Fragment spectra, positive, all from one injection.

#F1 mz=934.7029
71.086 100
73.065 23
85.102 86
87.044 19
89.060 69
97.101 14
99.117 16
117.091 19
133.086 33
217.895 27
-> C47H100NO16+; most likely C47H96O16 as [M+NH4]+. No structure assigned. Estimated probability 0.77. Retention 646 s.
Annotated peaks: 133.086 = C6H13O3+ | 117.091 = C6H13O2+ | 99.117 = C7H15+ | 97.101 = C7H13+ | 89.060 = C4H9O2+ | 87.044 = C4H7O2+ | 85.102 = C6H13+ | 73.065 = C4H9O+ | 71.086 = C5H11+

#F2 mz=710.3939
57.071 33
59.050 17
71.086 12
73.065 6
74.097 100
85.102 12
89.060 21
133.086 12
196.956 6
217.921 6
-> By mass alone: 133.086 C6H13O3+, 89.060 C4H9O2+, 85.102 C6H13+, 74.097 C4H12N+. Often a marker: 89.060 (polyethylene glycol unit); isomers are possible. Formula: undetermined. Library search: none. Retention 647 s.

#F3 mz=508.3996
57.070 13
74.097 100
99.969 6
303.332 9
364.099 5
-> Tentative composition C30H54NO5+. Estimated probability 0.54. Retention 655 s.
Annotated peaks: 74.097 = C4H12N+ | 57.070 = C4H9+

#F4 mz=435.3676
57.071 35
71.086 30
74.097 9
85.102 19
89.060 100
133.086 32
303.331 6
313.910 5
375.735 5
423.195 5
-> [M+H]+ of C24H50O6; a weak lead is CCCCCCCCCCCCCCOCCOCCOCCOCCOCCO or something close to it. Class: Organooxygen compounds. Estimated probability 0.51. Retention 657 s.
Annotated peaks: 85.102 = C6H13+ | 71.086 = C5H11+ | 57.071 = C4H9+
Structure candidates for C24H50O6 [M+H]+, most likely first: 0.51 CCCCCCCCCCCCCCOCCOCCOCCOCCOCCO | 0.49 not listed

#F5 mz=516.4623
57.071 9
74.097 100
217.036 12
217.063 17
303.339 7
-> Tentative composition C30H62NO5+. A better scan would help confirm this. Estimated probability 0.81. Retention 664 s.
Annotated peaks: 74.097 = C4H12N+ | 57.071 = C4H9+

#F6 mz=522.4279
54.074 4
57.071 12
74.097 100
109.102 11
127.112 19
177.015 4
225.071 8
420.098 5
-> By mass alone: 127.112 C8H15O+, 109.102 C8H13+. Formula: undetermined. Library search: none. Retention 665 s.

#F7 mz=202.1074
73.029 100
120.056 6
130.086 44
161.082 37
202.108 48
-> Composition C9H16NO4+; not identified further. Class: Carboxylic acids and derivatives. A better scan would help confirm this. Estimated probability 0.97. Retention 682 s.
Annotated peaks: 202.108 = C9H16NO4+ (precursor) | 130.086 = C6H12NO2+ | 73.029 = C3H5O2+

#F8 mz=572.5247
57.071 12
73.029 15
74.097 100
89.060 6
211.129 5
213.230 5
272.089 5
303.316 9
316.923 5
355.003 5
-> Tentative composition C34H70NO5+. Estimated probability 0.71. Retention 683 s.
Annotated peaks: 73.029 = C3H5O2+ | 57.071 = C4H9+

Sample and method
Source given for the study: environmental samples
MS platform: Q Exactive HF
Preparation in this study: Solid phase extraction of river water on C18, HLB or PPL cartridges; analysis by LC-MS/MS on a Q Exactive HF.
Extract: C18 solid phase extraction
Material: river water dissolved organic matter
Project: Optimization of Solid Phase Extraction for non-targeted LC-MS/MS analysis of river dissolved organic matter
